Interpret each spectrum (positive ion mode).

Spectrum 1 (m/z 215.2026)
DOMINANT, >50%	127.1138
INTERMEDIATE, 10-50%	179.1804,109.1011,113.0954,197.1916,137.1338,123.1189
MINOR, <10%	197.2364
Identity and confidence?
Ion formula probably C13H27O2+. RT = 3.3 min

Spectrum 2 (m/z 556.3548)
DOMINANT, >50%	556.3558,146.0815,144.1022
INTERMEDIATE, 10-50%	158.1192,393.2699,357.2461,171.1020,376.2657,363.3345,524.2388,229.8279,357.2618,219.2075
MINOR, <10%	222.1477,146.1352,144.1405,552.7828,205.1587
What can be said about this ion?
Fragments with one fitting formula: 146.0815 C6H12NO3+, 144.1022 C7H14NO2+. RT = 2.4 min

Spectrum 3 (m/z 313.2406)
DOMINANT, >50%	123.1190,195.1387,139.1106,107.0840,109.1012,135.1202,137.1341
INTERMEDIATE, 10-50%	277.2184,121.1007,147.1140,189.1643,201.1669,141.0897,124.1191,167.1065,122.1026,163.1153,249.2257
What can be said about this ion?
Mass differences fit 2 H2O to 277.2184. Fragments with one fitting formula: 121.1007 C9H13+, 109.1012 C8H13+. RT = 3.5 min

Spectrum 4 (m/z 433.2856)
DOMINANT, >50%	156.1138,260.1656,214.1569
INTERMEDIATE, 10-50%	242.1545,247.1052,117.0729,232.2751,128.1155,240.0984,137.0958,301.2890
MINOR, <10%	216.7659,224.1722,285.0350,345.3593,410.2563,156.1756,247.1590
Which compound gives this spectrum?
Likely formula C28H36N2O2 ([M+H]+, ion C28H37N2O2+). Estimated probability 0.71. RT = 2.9 min.
Annotated peaks: 260.1656: C16H22NO2+ (loss of C12H15N); 242.1545: C16H20NO+ (loss of C12H17NO); 137.0958: C9H13O+

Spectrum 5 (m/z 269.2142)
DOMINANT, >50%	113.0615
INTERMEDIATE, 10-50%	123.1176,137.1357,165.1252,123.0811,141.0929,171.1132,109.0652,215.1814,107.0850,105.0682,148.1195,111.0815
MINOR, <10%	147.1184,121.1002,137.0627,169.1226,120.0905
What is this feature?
Mass differences fit 3 H2O to 215.1814. RT = 3.5 min

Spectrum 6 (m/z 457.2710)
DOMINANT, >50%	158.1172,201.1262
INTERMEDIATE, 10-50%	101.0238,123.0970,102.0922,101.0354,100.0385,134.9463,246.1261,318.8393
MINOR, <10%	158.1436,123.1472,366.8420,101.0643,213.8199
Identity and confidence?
Fragments with one fitting formula: 102.0922 C5H12NO+, 101.0238 C4H5O3+. Candidate ion formulas, none certain: C26H37N2O5+ (62% of fragment height). RT = 2.1 min

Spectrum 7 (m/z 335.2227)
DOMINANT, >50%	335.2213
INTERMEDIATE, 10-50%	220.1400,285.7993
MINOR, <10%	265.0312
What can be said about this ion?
Ion formula probably C20H31O4+. RT = 3.5 min

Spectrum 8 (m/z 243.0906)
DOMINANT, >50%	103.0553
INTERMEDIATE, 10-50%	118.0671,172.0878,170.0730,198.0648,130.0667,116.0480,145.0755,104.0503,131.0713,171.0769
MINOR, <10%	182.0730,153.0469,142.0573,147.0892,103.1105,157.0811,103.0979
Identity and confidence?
Fragments with one fitting formula: 104.0503 C7H6N+. RT = 2.2 min

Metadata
Source: Salinispora mooreana
Instrument: 6520 Quadrupole Time-of-Flight LC/MS
Preparation in this study: Cultures grown in A1 medium, extracted with ethyl acetate at day 7 and 12; LC-MS on an Agilent 6520 Q-TOF, positive ionization.
Study design: Twenty-one Salinispora strains were grown in A1 medium in triplicate and extracted with ethyl acetate after 7 and 12 days of culture. The study profiles chemical diversity (chemotyping) across species and strains, with medium blanks as controls.
Time: day 12
Extract: ethyl acetate
Strain: CNS_237
Setting: isolation site: Palau
Medium: A1 medium
Dataset: Salinispora chemotyping project
